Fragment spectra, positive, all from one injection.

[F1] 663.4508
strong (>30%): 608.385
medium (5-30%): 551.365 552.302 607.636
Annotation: Ion formula C42H64O4P+; adduct and structure open. This scan alone may not settle the call. Much of the strong signal is not assigned to this ion. Eluted at 21.0 min.

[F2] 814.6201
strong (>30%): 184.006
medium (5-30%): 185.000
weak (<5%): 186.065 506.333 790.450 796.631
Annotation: Best ion formula, uncertain: C46H87NO8P+. What was isolated is the M+2 isotope of that ion. Eluted at 21.8 min.

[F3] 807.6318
strong (>30%): 624.569 748.562 [C42H80NNaO6P+]
medium (5-30%): 146.982 [C2H5NaO4P+]
weak (<5%): 584.577 602.587 625.572 807.635 [C45H89N2NaO6P+ precursor]
Annotation: Tentatively the lipid SM 40:2;O2 (C45H89N2O6P, [M+Na]+). Eluted at 22.2 min.

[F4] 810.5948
strong (>30%): 146.982 [C2H5NaO4P+] 184.073 605.550 [C39H73O4+] 627.531 [C39H72NaO4+] 751.523 [C41H77NaO8P+]
medium (5-30%): 467.253 [C23H41NaO6P+] 626.575 810.597 [C44H86NNaO8P+ precursor]
weak (<5%): 265.252 625.572 628.538 750.567
Annotation: Ion formula C44H86NNaO8P+; adduct and structure open. This scan alone may not settle the call. Eluted at 22.0 min.

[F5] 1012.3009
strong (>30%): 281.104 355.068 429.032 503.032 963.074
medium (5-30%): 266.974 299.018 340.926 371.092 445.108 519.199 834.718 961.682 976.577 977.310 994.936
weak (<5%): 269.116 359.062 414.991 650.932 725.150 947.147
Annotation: Likely siloxane background ion. This scan alone may not settle the call. Eluted at 21.5 min.

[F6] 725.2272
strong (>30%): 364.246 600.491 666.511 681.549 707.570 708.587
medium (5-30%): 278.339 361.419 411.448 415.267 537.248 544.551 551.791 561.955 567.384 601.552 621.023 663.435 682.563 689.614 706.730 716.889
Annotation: Best ion formula, uncertain: C33H41O18+. This scan alone may not settle the call. Much of the strong signal is not assigned to this ion. Eluted at 21.6 min.

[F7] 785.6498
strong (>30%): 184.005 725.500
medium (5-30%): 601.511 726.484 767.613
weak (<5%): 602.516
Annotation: Best ion formula, uncertain: C45H90N2O6P+. This scan alone may not settle the call. Eluted at 21.9 min.

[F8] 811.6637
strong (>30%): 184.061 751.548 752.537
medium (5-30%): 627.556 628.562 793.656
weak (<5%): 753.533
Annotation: Best ion formula, uncertain: C47H92N2O6P+. This scan alone may not settle the call. Eluted at 22.1 min.

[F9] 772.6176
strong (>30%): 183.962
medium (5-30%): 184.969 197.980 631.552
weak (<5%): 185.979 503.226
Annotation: Best ion formula, uncertain: C44H87NO7P+. This scan alone may not settle the call. Much of the strong signal is not assigned to this ion. Eluted at 21.8 min.

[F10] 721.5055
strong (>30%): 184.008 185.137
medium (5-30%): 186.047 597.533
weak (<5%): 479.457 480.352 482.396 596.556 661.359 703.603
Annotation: Best ion formula, uncertain: C38H73O12+. This scan alone may not settle the call. Much of the strong signal is not assigned to this ion. Eluted at 21.2 min.

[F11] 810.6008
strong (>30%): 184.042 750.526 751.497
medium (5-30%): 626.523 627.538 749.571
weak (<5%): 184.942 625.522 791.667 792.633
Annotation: Best ion formula, uncertain: C46H85NO8P+. This scan alone may not settle the call. Eluted at 21.1 min.

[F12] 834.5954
strong (>30%): 146.982 [C2H5NaO4P+] 651.532 775.525 [C43H77NaO8P+] 834.598 [C46H86NNaO8P+ precursor]
medium (5-30%): 184.073 629.551 [C41H73O4+] 652.537 776.530
weak (<5%): 491.253 630.555
Annotation: Best ion formula, uncertain: C46H86NNaO8P+. Likely class: Glycerophospholipids. Eluted at 21.3 min.

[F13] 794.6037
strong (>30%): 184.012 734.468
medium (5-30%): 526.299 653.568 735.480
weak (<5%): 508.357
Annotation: Tentatively the lipid PC 38:3 (C46H86NO8P, [M+H-H2O]+). Eluted at 21.5 min.

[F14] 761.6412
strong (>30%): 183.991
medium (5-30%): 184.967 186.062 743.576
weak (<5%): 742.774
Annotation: Tentatively the lipid SM 38:1;O2 (C43H87N2O6P, [M+H]+). What was isolated is the M+2 isotope of that ion. Eluted at 22.2 min.

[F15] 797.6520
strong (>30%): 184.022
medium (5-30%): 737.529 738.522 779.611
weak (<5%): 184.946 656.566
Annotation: Best ion formula, uncertain: C46H90N2O6P+. This scan alone may not settle the call. Eluted at 21.6 min.

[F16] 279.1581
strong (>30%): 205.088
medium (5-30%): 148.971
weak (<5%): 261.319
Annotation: Best ion formula, uncertain: C16H23O4+. Much of the strong signal is not assigned to this ion. Eluted at 21.8 min.

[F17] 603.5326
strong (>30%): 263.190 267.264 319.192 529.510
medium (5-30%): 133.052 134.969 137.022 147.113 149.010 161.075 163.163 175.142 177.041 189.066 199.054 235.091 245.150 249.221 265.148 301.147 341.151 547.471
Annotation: Best ion formula, uncertain: C39H71O4+. This scan alone may not settle the call. Eluted at 21.2 min.

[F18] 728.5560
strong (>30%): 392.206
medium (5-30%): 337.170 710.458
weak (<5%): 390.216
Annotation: Best ion formula, uncertain: C41H79NO7P+. This scan alone may not settle the call. Eluted at 22.0 min.

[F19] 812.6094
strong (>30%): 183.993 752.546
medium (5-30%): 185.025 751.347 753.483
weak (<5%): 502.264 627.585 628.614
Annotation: Best ion formula, uncertain: C44H88NNaO8P+. This scan alone may not settle the call. Eluted at 20.9 min.

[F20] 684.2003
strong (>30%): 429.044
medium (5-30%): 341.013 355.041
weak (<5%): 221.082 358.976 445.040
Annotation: Likely siloxane background ion. This scan alone may not settle the call. Eluted at 21.5 min.

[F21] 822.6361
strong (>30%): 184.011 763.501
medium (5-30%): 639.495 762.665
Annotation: Best ion formula, uncertain: C48H89NO7P+. This scan alone may not settle the call. Much of the strong signal is not assigned to this ion. Eluted at 21.7 min.

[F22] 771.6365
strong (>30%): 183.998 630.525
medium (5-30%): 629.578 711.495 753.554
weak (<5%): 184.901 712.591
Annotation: Best ion formula, uncertain: C44H88N2O6P+. This scan alone may not settle the call. Much of the strong signal is not assigned to this ion. Eluted at 21.6 min.

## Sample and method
Source: Homo sapiens
Mass spectrometer: LTQ Velos ETD
Clinical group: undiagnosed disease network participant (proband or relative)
Material: blood plasma
Method: LC-MS/MS lipidomics positive mode
Title: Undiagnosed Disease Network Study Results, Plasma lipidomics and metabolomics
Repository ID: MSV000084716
